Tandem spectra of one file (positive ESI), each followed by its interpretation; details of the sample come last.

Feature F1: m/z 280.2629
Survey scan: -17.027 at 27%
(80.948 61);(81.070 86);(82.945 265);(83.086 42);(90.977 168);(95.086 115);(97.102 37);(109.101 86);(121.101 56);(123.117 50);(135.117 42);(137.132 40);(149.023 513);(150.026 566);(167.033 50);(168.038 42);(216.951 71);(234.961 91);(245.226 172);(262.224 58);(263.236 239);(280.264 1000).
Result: Tentative composition C18H34NO+. The call may need more than this one scan. Eluted at 290 s. CE 25.

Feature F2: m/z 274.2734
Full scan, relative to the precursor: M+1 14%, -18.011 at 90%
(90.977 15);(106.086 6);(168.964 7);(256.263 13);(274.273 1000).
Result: Tentative composition C16H36NO2+. Eluted at 290 s. CE 25.

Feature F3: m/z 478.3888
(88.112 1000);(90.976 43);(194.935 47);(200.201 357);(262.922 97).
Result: Tentative composition C29H52NO4+. A better scan would help confirm this. Eluted at 290 s. CE 25.
Fragment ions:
- 200.201 = C12H26NO+
- 88.112 = C5H14N+

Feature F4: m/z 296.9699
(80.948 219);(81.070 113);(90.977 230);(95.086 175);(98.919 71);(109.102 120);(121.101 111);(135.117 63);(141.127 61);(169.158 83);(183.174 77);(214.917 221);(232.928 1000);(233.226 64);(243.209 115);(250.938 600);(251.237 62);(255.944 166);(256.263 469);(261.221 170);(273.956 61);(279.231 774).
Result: By mass alone: 95.086 C7H11+, 81.070 C6H9+. No confident formula. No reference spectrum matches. The spectrum may be mixed. Eluted at 291 s. CE 25.

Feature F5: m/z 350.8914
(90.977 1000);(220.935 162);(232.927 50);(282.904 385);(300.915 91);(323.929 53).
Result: Likely inorganic or metal-containing ion. Eluted at 291 s. CE 25.

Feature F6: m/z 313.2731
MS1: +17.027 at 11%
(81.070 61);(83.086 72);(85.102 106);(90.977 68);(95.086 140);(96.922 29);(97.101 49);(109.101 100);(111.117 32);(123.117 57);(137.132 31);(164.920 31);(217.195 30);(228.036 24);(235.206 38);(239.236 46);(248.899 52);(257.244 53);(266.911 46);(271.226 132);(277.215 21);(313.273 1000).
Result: A weak lead: MG 16:0, C19H38O4, [M+H-H2O]+. Eluted at 291 s. CE 25.
Fragment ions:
- 313.273 = precursor
- 271.226 = C16H31O3+ (loss of C3H6)
- 235.206 = C16H27O+ (loss of C3H10O2)
- 217.195 = C16H25+ (loss of C3H12O3)
- 137.132 = C10H17+
- 123.117 = C9H15+
- 111.117 = C8H15+
- 109.101 = C8H13+
- 97.101 = C7H13+
- 95.086 = C7H11+
- 85.102 = C6H13+
- 83.086 = C6H11+
- 81.070 = C6H9+

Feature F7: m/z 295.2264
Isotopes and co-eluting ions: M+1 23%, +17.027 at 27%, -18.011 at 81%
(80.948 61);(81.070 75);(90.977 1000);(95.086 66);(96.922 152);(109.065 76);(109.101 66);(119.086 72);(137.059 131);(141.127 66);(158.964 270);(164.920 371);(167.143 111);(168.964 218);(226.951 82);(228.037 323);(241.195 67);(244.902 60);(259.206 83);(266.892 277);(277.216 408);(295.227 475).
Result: Ion C18H31O3+, likely [M+H]+ of C18H30O3; structure open. Some main peaks are unassigned, so the spectrum may be mixed. Eluted at 291 s. CE 25.

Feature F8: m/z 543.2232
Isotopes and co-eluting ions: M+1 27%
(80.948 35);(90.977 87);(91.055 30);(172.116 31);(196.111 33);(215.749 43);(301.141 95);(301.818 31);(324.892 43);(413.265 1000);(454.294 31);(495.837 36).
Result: No confident formula. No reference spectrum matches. Eluted at 291 s. CE 25.

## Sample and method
Species: Homo sapiens
Instrument: ABI Sciex 6600 TripleTOF
Run details: genotype: circLARP2 knockout; strain: PLC/PRF/5 (PLC) hepatocellular carcinoma cell line; material: Cultured cells; chromatography: HILIC; ACQUITY UPLC BEH Amide (100 x 2.1mm,1.7um)
Study: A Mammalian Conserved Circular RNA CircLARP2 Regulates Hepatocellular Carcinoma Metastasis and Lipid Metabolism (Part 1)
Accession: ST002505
